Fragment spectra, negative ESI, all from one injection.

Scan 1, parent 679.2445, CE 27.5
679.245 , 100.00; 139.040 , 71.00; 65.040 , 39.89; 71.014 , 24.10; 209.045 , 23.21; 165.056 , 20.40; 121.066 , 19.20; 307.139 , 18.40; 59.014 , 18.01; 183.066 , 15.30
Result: Fragments with one fitting formula: 139.040 C7H7O3-, 121.066 C8H9O-, 71.014 C3H3O2-, 65.040 C5H5-, 59.014 C2H3O2-. Candidate ion formulas, none certain: C34H39N4O9S- (100% of fragment height).

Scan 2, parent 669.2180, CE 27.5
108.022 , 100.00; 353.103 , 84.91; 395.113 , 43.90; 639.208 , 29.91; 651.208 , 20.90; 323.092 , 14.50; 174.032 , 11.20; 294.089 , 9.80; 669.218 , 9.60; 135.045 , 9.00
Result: Losses from the precursor: H2O to 651.208, CH2O to 639.208.

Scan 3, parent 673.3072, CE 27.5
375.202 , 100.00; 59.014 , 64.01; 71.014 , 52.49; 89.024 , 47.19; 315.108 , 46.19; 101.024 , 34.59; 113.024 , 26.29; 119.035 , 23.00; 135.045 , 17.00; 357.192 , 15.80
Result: Tentative composition C32H49O15-. Confidence 0.82.
Peak formulas, by exact mass: 357.192 C18H29O7- | 315.108 C14H19O8- | 135.045 C8H7O2- | 119.035 C4H7O4- | 113.024 C5H5O3- | 101.024 C4H5O3- | 89.024 C3H5O3- | 71.014 C3H3O2- | 59.014 C2H3O2-

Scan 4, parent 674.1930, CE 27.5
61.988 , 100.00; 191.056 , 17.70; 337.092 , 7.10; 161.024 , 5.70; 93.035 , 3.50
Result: Candidate ion formulas, none certain: C21H41NO21P- (96% of fragment height).

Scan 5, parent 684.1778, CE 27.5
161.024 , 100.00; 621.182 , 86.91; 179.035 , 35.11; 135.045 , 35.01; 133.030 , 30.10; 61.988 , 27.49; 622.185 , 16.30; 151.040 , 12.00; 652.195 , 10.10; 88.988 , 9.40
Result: Fragments with one fitting formula: 151.040 C8H7O3-.

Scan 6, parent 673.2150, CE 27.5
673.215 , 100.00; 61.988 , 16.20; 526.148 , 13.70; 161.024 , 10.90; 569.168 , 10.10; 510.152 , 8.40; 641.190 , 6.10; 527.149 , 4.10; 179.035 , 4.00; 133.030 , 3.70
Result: Losses from the precursor: CH4O to 641.190.

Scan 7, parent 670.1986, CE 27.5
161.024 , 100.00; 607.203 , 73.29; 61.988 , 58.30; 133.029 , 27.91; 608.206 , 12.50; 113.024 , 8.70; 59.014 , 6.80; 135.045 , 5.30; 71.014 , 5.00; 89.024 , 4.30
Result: Fragments with one fitting formula: 113.024 C5H5O3-, 59.014 C2H3O2-.

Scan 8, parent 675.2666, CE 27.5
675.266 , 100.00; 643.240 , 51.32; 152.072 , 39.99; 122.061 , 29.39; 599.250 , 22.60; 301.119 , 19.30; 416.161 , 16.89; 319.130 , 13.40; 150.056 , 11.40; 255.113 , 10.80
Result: Ion C35H39N4O10-, likely [M-H]- of C35H40N4O10; structure open. Likely class: Tetrapyrroles and derivatives. Confidence 0.96.
Chance of each structure for C35H40N4O10 [M-H]-: Ep-PxB-3, COC(=O)C1C(=O)c2c([nH]c(Cc3[nH]c(C=O)c(C)c3CCO)c2C)C1c1[nH]c(C=C2NC(=O)C(C(O)CO)=C2C)c(C)c1CCC(=O)O (in silico), p=18% | something else, p=82%
Peak formulas, by exact mass: 675.266 precursor | 416.161 C24H22N3O4- | 319.130 C16H19N2O5- | 301.119 C16H17N2O4- | 152.072 C8H10NO2- | 150.056 C8H8NO2- | 122.061 C7H8NO-

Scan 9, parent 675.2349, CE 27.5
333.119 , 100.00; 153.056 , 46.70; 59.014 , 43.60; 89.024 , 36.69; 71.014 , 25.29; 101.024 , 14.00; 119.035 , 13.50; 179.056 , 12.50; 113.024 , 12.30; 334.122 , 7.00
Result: Fragments with one fitting formula: 153.056 C8H9O3-, 113.024 C5H5O3-, 101.024 C4H5O3-, 89.024 C3H5O3-, 71.014 C3H3O2-, 59.014 C2H3O2-. Possible markers: 89.024 (lactate).

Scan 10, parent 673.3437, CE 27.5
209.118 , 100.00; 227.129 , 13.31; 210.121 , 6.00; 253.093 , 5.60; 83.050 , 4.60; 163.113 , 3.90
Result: Probably MGDG 24:4;O4, C33H54O14, as [M-H]-. Confidence 0.75.
Peak formulas, by exact mass: 253.093 C9H17O8- | 227.129 C12H19O4- | 209.118 C12H17O3- | 83.050 C5H7O-

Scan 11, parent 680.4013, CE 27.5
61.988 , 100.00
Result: Tentative composition C36H58NO11-. Confidence 0.52.

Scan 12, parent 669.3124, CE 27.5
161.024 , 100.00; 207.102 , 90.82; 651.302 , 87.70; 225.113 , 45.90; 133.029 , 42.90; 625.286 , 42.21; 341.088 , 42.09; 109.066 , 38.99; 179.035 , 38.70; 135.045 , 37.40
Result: Losses from the precursor: H2O to 651.302. Fragments with one fitting formula: 109.066 C7H9O-.

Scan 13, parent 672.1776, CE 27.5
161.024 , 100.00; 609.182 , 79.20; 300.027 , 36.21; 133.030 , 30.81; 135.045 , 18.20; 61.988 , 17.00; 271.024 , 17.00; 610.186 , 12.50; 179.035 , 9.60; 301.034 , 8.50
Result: Not annotated.

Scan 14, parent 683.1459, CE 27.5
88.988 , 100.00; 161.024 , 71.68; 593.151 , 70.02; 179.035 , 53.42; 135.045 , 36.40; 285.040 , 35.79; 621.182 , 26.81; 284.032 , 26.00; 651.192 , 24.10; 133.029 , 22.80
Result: Tentative composition C29H31O19-. Confidence 0.63.
Peak formulas, by exact mass: 593.151 C27H29O15- loss of C2H2O4 | 284.032 C15H8O6-• | 179.035 C9H7O4- | 161.024 C9H5O3- | 135.045 C8H7O2- | 133.029 C8H5O2- | 88.988 C2HO4-

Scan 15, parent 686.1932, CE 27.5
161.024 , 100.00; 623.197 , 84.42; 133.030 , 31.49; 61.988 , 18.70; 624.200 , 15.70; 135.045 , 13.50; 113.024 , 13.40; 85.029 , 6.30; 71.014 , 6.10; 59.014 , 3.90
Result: Tentative composition C29H36NO18-. Confidence 0.51.
Peak formulas, by exact mass: 161.024 C9H5O3- | 135.045 C8H7O2- | 133.030 C8H5O2- | 113.024 C5H5O3- | 85.029 C4H5O2- | 71.014 C3H3O2-

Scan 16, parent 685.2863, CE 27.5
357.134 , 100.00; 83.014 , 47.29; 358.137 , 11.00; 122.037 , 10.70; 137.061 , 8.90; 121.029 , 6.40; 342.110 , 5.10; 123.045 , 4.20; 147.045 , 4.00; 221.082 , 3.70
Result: Tentative composition C36H45O13-. Confidence 0.79.
Peak formulas, by exact mass: 357.134 C20H21O6- | 147.045 C9H7O2- | 137.061 C8H9O2- | 123.045 C7H7O2- | 122.037 C7H6O2-• | 121.029 C7H5O2- | 83.014 C4H3O2-

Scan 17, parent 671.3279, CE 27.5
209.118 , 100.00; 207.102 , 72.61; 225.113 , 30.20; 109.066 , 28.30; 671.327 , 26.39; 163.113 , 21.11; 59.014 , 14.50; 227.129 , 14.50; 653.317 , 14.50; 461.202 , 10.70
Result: Ion C33H51O14-, likely [M-H]- of C33H52O14; structure open. Confidence 0.81.
Peak formulas, by exact mass: 671.327 precursor | 227.129 C12H19O4- | 225.113 C12H17O4- | 209.118 C12H17O3- | 207.102 C12H15O3- | 163.113 C11H15O- | 109.066 C7H9O- | 59.014 C2H3O2-

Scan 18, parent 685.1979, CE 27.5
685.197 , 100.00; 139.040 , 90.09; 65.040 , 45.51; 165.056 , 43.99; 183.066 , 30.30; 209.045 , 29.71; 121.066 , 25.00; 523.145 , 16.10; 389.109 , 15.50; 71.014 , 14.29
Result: Tentative composition C30H37O18-. Confidence 0.84.
Peak formulas, by exact mass: 685.197 precursor | 389.109 C16H21O11- | 209.045 C10H9O5- | 183.066 C9H11O4- | 165.056 C9H9O3- | 139.040 C7H7O3- | 121.066 C8H9O- | 71.014 C3H3O2- | 65.040 C5H5-

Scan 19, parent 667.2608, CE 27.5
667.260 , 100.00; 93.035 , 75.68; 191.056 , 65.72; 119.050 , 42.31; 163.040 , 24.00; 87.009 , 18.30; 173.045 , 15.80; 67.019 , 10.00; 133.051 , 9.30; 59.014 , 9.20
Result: Fragments with one fitting formula: 93.035 C6H5O-, 87.009 C3H3O3-, 67.019 C4H3O-, 59.014 C2H3O2-. Possible markers: 93.035 (phenolate).

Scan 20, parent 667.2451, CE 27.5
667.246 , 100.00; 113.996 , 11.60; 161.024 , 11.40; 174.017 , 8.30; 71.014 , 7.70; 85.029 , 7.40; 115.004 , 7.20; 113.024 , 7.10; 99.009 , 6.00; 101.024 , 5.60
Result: Fragments with one fitting formula: 115.004 C4H3O4-, 113.024 C5H5O3-, 101.024 C4H5O3-, 99.009 C4H3O3-, 85.029 C4H5O2-, 71.014 C3H3O2-. Possible markers: 113.024 (hexuronic acid or hexose fragment).

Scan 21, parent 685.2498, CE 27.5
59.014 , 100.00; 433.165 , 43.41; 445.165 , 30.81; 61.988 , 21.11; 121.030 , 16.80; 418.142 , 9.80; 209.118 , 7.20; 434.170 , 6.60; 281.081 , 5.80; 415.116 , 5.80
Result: Tentative composition C35H41O14-. Confidence 0.57.
Peak formulas, by exact mass: 445.165 C27H25O6- | 209.118 C12H17O3- | 121.030 C7H5O2- | 59.014 C2H3O2-

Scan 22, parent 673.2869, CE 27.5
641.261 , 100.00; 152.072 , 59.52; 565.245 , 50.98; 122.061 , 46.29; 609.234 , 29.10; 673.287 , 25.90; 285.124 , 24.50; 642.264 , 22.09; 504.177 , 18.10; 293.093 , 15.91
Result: Ion C36H41N4O9-, likely [M-H]- of C36H42N4O9; structure open. Likely class: Tetrapyrroles and derivatives. Confidence 1.00.
Peak formulas, by exact mass: 673.287 precursor | 565.245 C32H37O9- loss of C4H4N4 | 293.093 C17H13N2O3- | 285.124 C16H17N2O3- | 152.072 C8H10NO2- | 122.061 C7H8NO-

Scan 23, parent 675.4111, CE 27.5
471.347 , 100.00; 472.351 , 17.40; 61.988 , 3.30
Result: Ion C38H59O10-, likely [M-H]- of C38H60O10; structure open.

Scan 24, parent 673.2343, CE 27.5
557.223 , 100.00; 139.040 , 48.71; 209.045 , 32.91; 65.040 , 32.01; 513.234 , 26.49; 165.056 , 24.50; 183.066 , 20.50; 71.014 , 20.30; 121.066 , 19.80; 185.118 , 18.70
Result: Candidate ion formulas, none certain: C30H41O17- (92% of fragment height); C35H37N4O8S- (100% of fragment height). The first would be C30H42O17 as [M-H]-. Under C30H41O17-: assigned ions: 557.223 C26H37O13-, 513.234 C25H37O11-, 209.045 C10H9O5-, 185.118 C10H17O3-, 183.066 C9H11O4-, 165.056 C9H9O3-, 139.040 C7H7O3-, 121.066 C8H9O-, 71.014 C3H3O2-, 65.040 C5H5-.

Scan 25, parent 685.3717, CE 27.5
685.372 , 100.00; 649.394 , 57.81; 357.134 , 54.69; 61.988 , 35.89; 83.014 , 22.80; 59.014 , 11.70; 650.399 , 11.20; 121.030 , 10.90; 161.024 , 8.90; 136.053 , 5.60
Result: Fragments with one fitting formula: 83.014 C4H3O2-, 59.014 C2H3O2-.

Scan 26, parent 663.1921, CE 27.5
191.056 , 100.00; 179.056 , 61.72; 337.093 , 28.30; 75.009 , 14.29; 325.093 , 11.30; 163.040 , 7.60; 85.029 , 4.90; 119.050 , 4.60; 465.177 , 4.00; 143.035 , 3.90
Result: Tentative composition C31H35O16-. Confidence 0.72.
Peak formulas, by exact mass: 465.177 C23H29O10- loss of C8H6O6 | 337.093 C16H17O8- | 325.093 C15H17O8- | 191.056 C7H11O6- | 179.056 C6H11O6- | 163.040 C9H7O3- | 119.050 C8H7O- | 85.029 C4H5O2- | 75.009 C2H3O3-

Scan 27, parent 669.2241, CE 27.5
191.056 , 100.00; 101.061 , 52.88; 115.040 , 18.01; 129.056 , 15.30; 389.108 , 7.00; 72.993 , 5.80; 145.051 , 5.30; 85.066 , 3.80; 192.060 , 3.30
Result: Tentative composition C27H41O19-. Confidence 0.51.
Chance of each structure for C26H40O17 [M+HCOO]-: COc1cc(OC2OC(COC3OC(C)C(O)C(O)C3O)C(O)C(O)C2OC2OCC(O)C(O)C2O)cc(OC)c1OC, p=17% | something else, p=83%
Peak formulas, by exact mass: 191.056 C7H11O6- | 145.051 C6H9O4- | 129.056 C6H9O3- | 115.040 C5H7O3- | 101.061 C5H9O2- | 72.993 C2HO3-

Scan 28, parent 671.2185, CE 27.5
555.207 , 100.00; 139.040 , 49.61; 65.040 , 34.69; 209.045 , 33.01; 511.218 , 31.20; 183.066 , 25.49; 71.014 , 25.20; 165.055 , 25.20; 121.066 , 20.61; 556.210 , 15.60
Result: Tentative composition C30H39O17-. Confidence 0.63.
Peak formulas, by exact mass: 209.045 C10H9O5- | 183.066 C9H11O4- | 165.055 C9H9O3- | 139.040 C7H7O3- | 121.066 C8H9O- | 71.014 C3H3O2- | 65.040 C5H5-

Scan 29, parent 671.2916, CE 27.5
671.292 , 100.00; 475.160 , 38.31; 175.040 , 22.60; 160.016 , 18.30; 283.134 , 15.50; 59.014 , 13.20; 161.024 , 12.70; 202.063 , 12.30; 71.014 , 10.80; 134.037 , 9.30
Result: Tentative composition C32H47O15-. Confidence 0.57.
Peak formulas, by exact mass: 671.292 precursor | 283.134 C18H19O3- | 202.063 C12H10O3-• | 175.040 C10H7O3- | 161.024 C9H5O3- | 134.037 C8H6O2-• | 71.014 C3H3O2- | 59.014 C2H3O2-

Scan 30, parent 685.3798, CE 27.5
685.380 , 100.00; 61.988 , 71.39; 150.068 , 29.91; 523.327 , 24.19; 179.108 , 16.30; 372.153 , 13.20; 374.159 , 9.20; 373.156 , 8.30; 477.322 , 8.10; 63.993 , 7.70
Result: Losses from the precursor: C6H10O5 to 523.327.

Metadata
Source given for the study: Forsythia viridissima
Instrument: Q Exactive
Project: Reference metabolome of Forsythia viridissima, several tissues, redundant spectra removed
